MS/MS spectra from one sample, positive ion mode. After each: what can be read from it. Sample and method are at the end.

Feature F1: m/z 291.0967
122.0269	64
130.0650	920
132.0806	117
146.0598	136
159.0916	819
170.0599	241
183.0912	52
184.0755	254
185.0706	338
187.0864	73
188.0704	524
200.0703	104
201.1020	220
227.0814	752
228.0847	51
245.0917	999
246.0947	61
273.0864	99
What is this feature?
[M+H]+ of C14H14N2O5; best candidate, uncertain: Malonyltryptophan, O=C(O)CC(=O)NC(Cc1c[nH]c2ccccc12)C(=O)O. Eluted at 2.1 min.
Chance of each structure for C14H14N2O5 [M+H]+: Malonyltryptophan, O=C(O)CC(=O)NC(Cc1c[nH]c2ccccc12)C(=O)O: 0.68; other: 0.32
Peak assignments: m/z 130.0650 C9H8N+; m/z 132.0806 C9H10N+; m/z 146.0598 C9H8NO+; m/z 159.0916 C10H11N2+; m/z 170.0599 C11H8NO+; m/z 183.0912 C12H11N2+; m/z 184.0755 C12H10NO+; m/z 185.0706 C11H9N2O+; m/z 187.0864 C11H11N2O+; m/z 188.0704 C11H10NO2+; m/z 200.0703 C12H10NO2+; m/z 201.1020 C12H13N2O+; m/z 227.0814 C13H11N2O2+; m/z 245.0917 C13H13N2O3+; m/z 273.0864 C14H13N2O4+

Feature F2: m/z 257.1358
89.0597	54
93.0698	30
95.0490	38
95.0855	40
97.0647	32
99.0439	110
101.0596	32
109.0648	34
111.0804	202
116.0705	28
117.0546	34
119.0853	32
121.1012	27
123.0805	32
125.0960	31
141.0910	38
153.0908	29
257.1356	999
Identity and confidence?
C11H22NaO5+; most likely C11H22O5 as [M+Na]+. No structure assigned. Another ion of the same compound would help confirm this. Eluted at 2.0 min.
Peak assignments: m/z 89.0597 C4H9O2+; m/z 93.0698 C7H9+; m/z 95.0490 C6H7O+; m/z 95.0855 C7H11+; m/z 97.0647 C6H9O+; m/z 99.0439 C5H7O2+; m/z 101.0596 C5H9O2+; m/z 109.0648 C7H9O+; m/z 111.0804 C7H11O+; m/z 117.0546 C5H9O3+; m/z 119.0853 C9H11+; m/z 121.1012 C9H13+; m/z 123.0805 C8H11O+; m/z 125.0960 C8H13O+; m/z 141.0910 C8H13O2+; m/z 153.0908 C9H13O2+; m/z 257.1356 C11H22NaO5+ precursor

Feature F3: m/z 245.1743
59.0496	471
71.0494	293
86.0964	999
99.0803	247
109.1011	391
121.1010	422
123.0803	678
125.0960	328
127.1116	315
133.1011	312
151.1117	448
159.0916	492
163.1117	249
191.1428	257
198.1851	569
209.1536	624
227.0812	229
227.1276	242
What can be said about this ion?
Precursor loses 2 H2O to 209.1536, 3 H2O to 191.1428. Fragments with one fitting formula: 159.0916 C10H11N2+, 127.1116 C8H15O+, 125.0960 C8H13O+, 109.1011 C8H13+, 99.0803 C6H11O+, 86.0964 C5H12N+, 71.0494 C4H7O+, 59.0496 C3H7O+. Possible markers: 159.0916 (tryptophan immonium). Eluted at 2.1 min.

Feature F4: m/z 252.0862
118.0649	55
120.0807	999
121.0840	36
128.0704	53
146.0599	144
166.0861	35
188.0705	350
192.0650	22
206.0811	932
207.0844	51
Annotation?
[M+H]+ of C12H13NO5, probably n-carboxyacetyl-d-phenylalanine, O=C(O)CC(=O)NC(Cc1ccccc1)C(=O)O. Class: Carboxylic acids and derivatives. Eluted at 1.9 min.
Chance of each structure for C12H13NO5 [M+H]+: n-carboxyacetyl-d-phenylalanine, O=C(O)CC(=O)NC(Cc1ccccc1)C(=O)O: 0.75; other: 0.25
Peak assignments: m/z 118.0649 C8H8N+; m/z 120.0807 C8H10N+ phenylalanine immonium; m/z 128.0704 C6H10NO2+; m/z 146.0599 C9H8NO+; m/z 188.0705 C11H10NO2+; m/z 206.0811 C11H12NO3+

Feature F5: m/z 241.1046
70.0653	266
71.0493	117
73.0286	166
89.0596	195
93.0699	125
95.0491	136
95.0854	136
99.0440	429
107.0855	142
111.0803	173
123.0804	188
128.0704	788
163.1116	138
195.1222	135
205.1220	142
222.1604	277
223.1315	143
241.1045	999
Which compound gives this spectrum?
Fragments with one fitting formula: 111.0803 C7H11O+, 99.0440 C5H7O2+, 95.0854 C7H11+, 89.0596 C4H9O2+, 73.0286 C3H5O2+, 71.0493 C4H7O+, 70.0653 C4H8N+. Possible markers: 89.0596 (polyethylene glycol unit), 70.0653 (proline immonium). Eluted at 2.0 min.

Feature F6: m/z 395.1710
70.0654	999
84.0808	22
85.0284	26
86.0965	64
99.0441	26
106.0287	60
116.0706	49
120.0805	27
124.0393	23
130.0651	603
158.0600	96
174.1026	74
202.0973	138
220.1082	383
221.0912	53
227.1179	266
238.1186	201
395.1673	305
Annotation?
C21H23N4O4+; most likely C21H22N4O4 as [M+H]+. No structure assigned. Eluted at 2.1 min.
Peak assignments: m/z 70.0654 C4H8N+; m/z 86.0965 C5H12N+; m/z 106.0287 C6H4NO+; m/z 116.0706 C5H10NO2+; m/z 130.0651 C9H8N+; m/z 158.0600 C10H8NO+; m/z 174.1026 C10H12N3+; m/z 202.0973 C11H12N3O+; m/z 220.1082 C11H14N3O2+; m/z 221.0912 C11H13N2O3+; m/z 227.1179 C14H15N2O+; m/z 238.1186 C11H16N3O3+; m/z 395.1673 C21H23N4O4+ precursor

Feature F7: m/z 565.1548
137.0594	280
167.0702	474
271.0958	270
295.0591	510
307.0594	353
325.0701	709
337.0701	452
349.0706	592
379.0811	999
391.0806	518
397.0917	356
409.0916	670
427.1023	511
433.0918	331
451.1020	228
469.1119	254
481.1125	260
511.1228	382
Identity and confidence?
Precursor loses 3 H2O to 511.1228. Tentative formulas, best first: C27H25N4O10+ 0.11. Eluted at 1.9 min.

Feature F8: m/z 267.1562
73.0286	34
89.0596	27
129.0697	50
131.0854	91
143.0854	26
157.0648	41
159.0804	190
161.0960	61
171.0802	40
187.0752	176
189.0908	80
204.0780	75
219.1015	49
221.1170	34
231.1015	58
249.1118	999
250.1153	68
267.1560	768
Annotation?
Composition C13H24NaO4+; not identified further. Another ion of the same compound would help confirm this. Some main peaks are unassigned, so the spectrum may be mixed. Eluted at 2.0 min.

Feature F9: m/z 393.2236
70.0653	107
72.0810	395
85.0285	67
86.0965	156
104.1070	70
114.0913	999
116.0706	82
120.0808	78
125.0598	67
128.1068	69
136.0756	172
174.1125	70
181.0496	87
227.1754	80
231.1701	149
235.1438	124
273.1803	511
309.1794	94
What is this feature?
Precursor loses C6H10O5 to 231.1701. Fragments with one fitting formula: 174.1125 C8H16NO3+, 136.0756 C8H10NO+, 128.1068 C7H14NO+, 125.0598 C7H9O2+, 120.0808 C8H10N+, 116.0706 C5H10NO2+, 114.0913 C6H12NO+, 104.1070 C5H14NO+, 86.0965 C5H12N+, 85.0285 C4H5O2+, 72.0810 C4H10N+, 70.0653 C4H8N+. Possible markers: 136.0756 (tyrosine immonium). Eluted at 2.0 min.

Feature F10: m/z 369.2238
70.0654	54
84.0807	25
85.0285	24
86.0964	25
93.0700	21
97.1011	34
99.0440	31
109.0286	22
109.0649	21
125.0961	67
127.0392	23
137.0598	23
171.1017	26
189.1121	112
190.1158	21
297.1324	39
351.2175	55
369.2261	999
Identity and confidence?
Fragments with one fitting formula: 171.1017 C9H15O3+, 127.0392 C6H7O3+, 125.0961 C8H13O+, 109.0649 C7H9O+, 109.0286 C6H5O2+, 99.0440 C5H7O2+, 97.1011 C7H13+, 93.0700 C7H9+, 86.0964 C5H12N+, 85.0285 C4H5O2+, 84.0807 C5H10N+, 70.0654 C4H8N+. Possible markers: 86.0964 (leucine or isoleucine immonium), 84.0807 (lysine or pipecolate immonium), 70.0654 (proline immonium). Eluted at 2.0 min.

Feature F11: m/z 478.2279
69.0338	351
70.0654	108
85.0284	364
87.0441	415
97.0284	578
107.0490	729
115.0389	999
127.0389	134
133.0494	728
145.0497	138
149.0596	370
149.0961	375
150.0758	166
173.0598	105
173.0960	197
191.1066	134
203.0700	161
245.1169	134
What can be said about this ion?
[M+NH4]+ of C21H32O11; a weak lead is CC(CCc1ccc(O)cc1)OC1OC(COC2OCC(O)(CO)C2O)C(O)C(O)C1O or something close to it. Class: Fatty Acyls. Eluted at 1.9 min.
Chance of each structure for C21H32O11 [M+NH4]+: CC(CCc1ccc(O)cc1)OC1OC(COC2OCC(O)(CO)C2O)C(O)C(O)C1O: 0.62; CC(CCc1ccc(O)cc1)OC1OC(COC2OC(CO)C(O)C2O)C(O)C(O)C1O: 0.06; CC(CCc1ccc(O)cc1)OC1OC(COC2OCC(O)C(O)C2O)C(O)C(O)C1O: 0.03; other: 0.29
Peak assignments: m/z 69.0338 C4H5O+; m/z 85.0284 C4H5O2+; m/z 87.0441 C4H7O2+; m/z 97.0284 C5H5O2+; m/z 107.0490 C7H7O+; m/z 115.0389 C5H7O3+; m/z 127.0389 C6H7O3+; m/z 133.0494 C5H9O4+; m/z 145.0497 C6H9O4+; m/z 149.0596 C9H9O2+; m/z 149.0961 C10H13O+; m/z 150.0758 C5H12NO4+; m/z 173.0598 C11H9O2+; m/z 173.0960 C12H13O+; m/z 191.1066 C12H15O2+; m/z 203.0700 C12H11O3+; m/z 245.1169 C15H17O3+

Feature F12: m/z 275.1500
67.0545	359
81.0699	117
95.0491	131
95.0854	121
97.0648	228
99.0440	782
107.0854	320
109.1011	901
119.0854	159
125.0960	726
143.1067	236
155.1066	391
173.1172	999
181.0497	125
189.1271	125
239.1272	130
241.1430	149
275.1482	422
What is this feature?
C13H23O6+; most likely C13H22O6 as [M+H]+. No structure assigned. Eluted at 2.1 min.
Peak assignments: m/z 67.0545 C5H7+; m/z 81.0699 C6H9+; m/z 95.0491 C6H7O+; m/z 95.0854 C7H11+; m/z 97.0648 C6H9O+; m/z 99.0440 C5H7O2+; m/z 107.0854 C8H11+; m/z 109.1011 C8H13+; m/z 119.0854 C9H11+; m/z 125.0960 C8H13O+; m/z 143.1067 C8H15O2+; m/z 155.1066 C9H15O2+; m/z 173.1172 C9H17O3+; m/z 239.1272 C13H19O4+; m/z 275.1482 C13H23O6+ precursor

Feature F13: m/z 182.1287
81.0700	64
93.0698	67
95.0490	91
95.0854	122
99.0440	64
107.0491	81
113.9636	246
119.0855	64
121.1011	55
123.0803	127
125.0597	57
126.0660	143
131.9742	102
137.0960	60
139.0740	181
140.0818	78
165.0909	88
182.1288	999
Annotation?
C9H16N3O+; most likely C9H15N3O as [M+H]+. No structure assigned. Eluted at 1.9 min.
Peak assignments: m/z 81.0700 C6H9+; m/z 93.0698 C7H9+; m/z 95.0490 C6H7O+; m/z 95.0854 C7H11+; m/z 107.0491 C7H7O+; m/z 123.0803 C8H11O+; m/z 126.0660 C5H8N3O+; m/z 139.0740 C6H9N3O+•; m/z 140.0818 C6H10N3O+; m/z 182.1288 C9H16N3O+ precursor

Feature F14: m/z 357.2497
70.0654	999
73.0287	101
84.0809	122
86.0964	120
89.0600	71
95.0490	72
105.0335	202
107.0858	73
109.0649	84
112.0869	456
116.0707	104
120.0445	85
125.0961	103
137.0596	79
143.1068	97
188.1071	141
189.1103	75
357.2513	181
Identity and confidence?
Fragments with one fitting formula: 143.1068 C8H15O2+, 125.0961 C8H13O+, 116.0707 C5H10NO2+, 112.0869 C5H10N3+, 109.0649 C7H9O+, 107.0858 C8H11+, 95.0490 C6H7O+, 89.0600 C4H9O2+, 86.0964 C5H12N+, 84.0809 C5H10N+, 73.0287 C3H5O2+, 70.0654 C4H8N+. Possible markers: 70.0654 (proline immonium). Tentative formulas, best first: C17H33N4O4+ 0.31. Eluted at 2.1 min.

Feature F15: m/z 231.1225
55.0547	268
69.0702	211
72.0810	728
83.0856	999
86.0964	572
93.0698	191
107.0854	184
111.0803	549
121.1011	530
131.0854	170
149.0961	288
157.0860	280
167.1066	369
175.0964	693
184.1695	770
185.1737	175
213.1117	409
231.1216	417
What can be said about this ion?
Precursor loses H2O to 213.1117, CH2O2 + H2O to 167.1066, C6H10O5 to 69.0702. Fragments with one fitting formula: 157.0860 C8H13O3+, 121.1011 C9H13+, 111.0803 C7H11O+, 107.0854 C8H11+, 93.0698 C7H9+, 86.0964 C5H12N+, 83.0856 C6H11+, 72.0810 C4H10N+, 69.0702 C5H9+, 55.0547 C4H7+. Possible markers: 86.0964 (leucine or isoleucine immonium). Eluted at 2.0 min.

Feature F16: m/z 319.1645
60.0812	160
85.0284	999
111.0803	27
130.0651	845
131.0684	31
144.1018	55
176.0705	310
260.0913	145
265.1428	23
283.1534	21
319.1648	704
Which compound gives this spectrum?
[M+H]+ of C17H22N2O4; best candidate, uncertain: C[N+](C)(C)CC(CC(=O)[O-])OC(=O)Cc1c[nH]c2ccccc12. Class: Indoles and derivatives. Eluted at 1.9 min.
Chance of each structure for C17H22N2O4 [M+H]+: C[N+](C)(C)CC(CC(=O)[O-])OC(=O)Cc1c[nH]c2ccccc12: 0.62; other: 0.38
Peak assignments: m/z 60.0812 C3H10N+; m/z 85.0284 C4H5O2+; m/z 130.0651 C9H8N+; m/z 144.1018 C7H14NO2+; m/z 176.0705 C10H10NO2+; m/z 260.0913 C14H14NO4+; m/z 319.1648 C17H23N2O4+ precursor

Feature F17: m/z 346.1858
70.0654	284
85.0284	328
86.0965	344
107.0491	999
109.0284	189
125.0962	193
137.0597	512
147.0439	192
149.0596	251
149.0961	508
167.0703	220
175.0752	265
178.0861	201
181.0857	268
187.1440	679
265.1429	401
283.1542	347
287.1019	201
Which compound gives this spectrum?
Best ion formula, uncertain: C16H28NO7+. Eluted at 1.9 min.
Peak assignments: m/z 85.0284 C4H5O2+; m/z 107.0491 C7H7O+; m/z 109.0284 C6H5O2+; m/z 125.0962 C8H13O+; m/z 137.0597 C8H9O2+; m/z 147.0439 C9H7O2+; m/z 149.0596 C9H9O2+; m/z 149.0961 C10H13O+; m/z 167.0703 C9H11O3+; m/z 175.0752 C11H11O2+; m/z 178.0861 C10H12NO2+; m/z 181.0857 C10H13O3+; m/z 265.1429 C15H21O4+; m/z 283.1542 C15H23O5+

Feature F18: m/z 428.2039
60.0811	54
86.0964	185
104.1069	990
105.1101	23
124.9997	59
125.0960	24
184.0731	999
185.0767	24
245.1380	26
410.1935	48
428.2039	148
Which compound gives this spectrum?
Probably LPC 9:1;O2, C17H34NO9P, as [M+H]+. Eluted at 1.9 min.
Peak assignments: m/z 60.0811 C3H10N+; m/z 86.0964 C5H12N+; m/z 104.1069 C5H14NO+; m/z 124.9997 C2H6O4P+; m/z 184.0731 C5H15NO4P+; m/z 410.1935 C17H33NO8P+; m/z 428.2039 C17H35NO9P+ precursor

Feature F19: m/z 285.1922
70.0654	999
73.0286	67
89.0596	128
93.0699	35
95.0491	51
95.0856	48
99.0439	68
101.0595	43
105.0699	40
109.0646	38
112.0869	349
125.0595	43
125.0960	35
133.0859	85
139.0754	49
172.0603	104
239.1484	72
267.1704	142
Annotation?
Fragments with one fitting formula: 112.0869 C5H10N3+, 95.0491 C6H7O+, 73.0286 C3H5O2+, 70.0654 C4H8N+. Possible markers: 70.0654 (proline immonium). Tentative formulas, best first: C13H25N4O3+ 0.12. Eluted at 2.0 min.

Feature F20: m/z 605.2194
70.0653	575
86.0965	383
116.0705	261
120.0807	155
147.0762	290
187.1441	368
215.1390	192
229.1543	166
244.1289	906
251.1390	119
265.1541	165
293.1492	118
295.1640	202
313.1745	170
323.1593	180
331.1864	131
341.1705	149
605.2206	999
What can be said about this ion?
Fragments with one fitting formula: 147.0762 C5H11N2O3+, 120.0807 C8H10N+, 116.0705 C5H10NO2+, 86.0965 C5H12N+, 70.0653 C4H8N+. Possible markers: 120.0807 (phenylalanine immonium), 86.0965 (leucine or isoleucine immonium), 70.0653 (proline immonium). Tentative formulas, best first: C26H33N6O11+ 0.09. Eluted at 2.0 min.

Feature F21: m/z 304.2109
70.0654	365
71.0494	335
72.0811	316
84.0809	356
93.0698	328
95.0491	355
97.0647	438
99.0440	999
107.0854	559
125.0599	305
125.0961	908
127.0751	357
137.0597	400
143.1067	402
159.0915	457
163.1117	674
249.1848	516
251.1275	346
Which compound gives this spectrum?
A weak lead: CAR 8:0;O, C15H29NO5, [M+H]+. This scan alone may not settle the call. Eluted at 2.1 min.
Peak assignments: m/z 70.0654 C4H8N+; m/z 71.0494 C4H7O+; m/z 72.0811 C4H10N+; m/z 84.0809 C5H10N+; m/z 93.0698 C7H9+; m/z 95.0491 C6H7O+; m/z 97.0647 C6H9O+; m/z 99.0440 C5H7O2+; m/z 107.0854 C8H11+; m/z 125.0599 C7H9O2+; m/z 125.0961 C8H13O+; m/z 127.0751 C7H11O2+; m/z 137.0597 C8H9O2+; m/z 143.1067 C8H15O2+; m/z 163.1117 C11H15O+

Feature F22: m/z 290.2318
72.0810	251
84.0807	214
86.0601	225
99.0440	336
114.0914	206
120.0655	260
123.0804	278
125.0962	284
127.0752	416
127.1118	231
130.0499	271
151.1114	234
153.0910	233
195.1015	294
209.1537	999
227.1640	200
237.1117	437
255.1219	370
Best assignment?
Best ion formula, uncertain: C15H32NO4+. This scan alone may not settle the call. Eluted at 2.0 min.
Peak assignments: m/z 99.0440 C5H7O2+; m/z 123.0804 C8H11O+; m/z 125.0962 C8H13O+; m/z 127.0752 C7H11O2+; m/z 127.1118 C8H15O+; m/z 151.1114 C10H15O+; m/z 153.0910 C9H13O2+; m/z 209.1537 C13H21O2+; m/z 227.1640 C13H23O3+

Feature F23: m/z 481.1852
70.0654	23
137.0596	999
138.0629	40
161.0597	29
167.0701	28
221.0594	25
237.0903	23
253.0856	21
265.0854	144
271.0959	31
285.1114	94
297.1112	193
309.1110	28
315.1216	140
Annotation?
Best ion formula, uncertain: C27H29O8+. Eluted at 1.9 min.
Peak assignments: m/z 137.0596 C8H9O2+; m/z 265.0854 C17H13O3+; m/z 285.1114 C17H17O4+; m/z 297.1112 C18H17O4+; m/z 315.1216 C18H19O5+

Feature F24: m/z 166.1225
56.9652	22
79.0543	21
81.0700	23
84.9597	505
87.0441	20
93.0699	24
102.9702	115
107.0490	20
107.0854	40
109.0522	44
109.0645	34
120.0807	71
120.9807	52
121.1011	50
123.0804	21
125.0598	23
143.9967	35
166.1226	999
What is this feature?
Composition C10H16NO+; not identified further. Eluted at 2.0 min.

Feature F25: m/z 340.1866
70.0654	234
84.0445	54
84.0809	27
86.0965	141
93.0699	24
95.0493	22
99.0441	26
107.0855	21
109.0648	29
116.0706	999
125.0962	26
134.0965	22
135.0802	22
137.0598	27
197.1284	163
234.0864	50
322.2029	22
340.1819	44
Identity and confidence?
[M+H]+ of C16H25N3O5; a weak lead is CCC(C)C(NC(=O)C1CCC(=O)N1)C(=O)N1CCCC1C(=O)O or something close to it. Eluted at 2.1 min.
Chance of each structure for C16H25N3O5 [M+H]+: CCC(C)C(NC(=O)C1CCC(=O)N1)C(=O)N1CCCC1C(=O)O: 0.58; CC(C)CC(NC(=O)C1CCC(=O)N1)C(=O)N1CCCC1C(=O)O: 0.11; other: 0.31
Peak assignments: m/z 70.0654 C4H8N+; m/z 84.0445 C4H6NO+; m/z 86.0965 C5H12N+; m/z 116.0706 C5H10NO2+; m/z 197.1284 C10H17N2O2+

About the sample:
Source given for the study: environmental samples
Acquired on: Q Exactive
Study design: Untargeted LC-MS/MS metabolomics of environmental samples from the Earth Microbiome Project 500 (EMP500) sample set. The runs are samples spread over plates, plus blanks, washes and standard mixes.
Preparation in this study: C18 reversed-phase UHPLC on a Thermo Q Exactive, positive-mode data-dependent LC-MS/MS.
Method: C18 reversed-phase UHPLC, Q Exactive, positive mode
Data set: EMP 500 Metabolomics
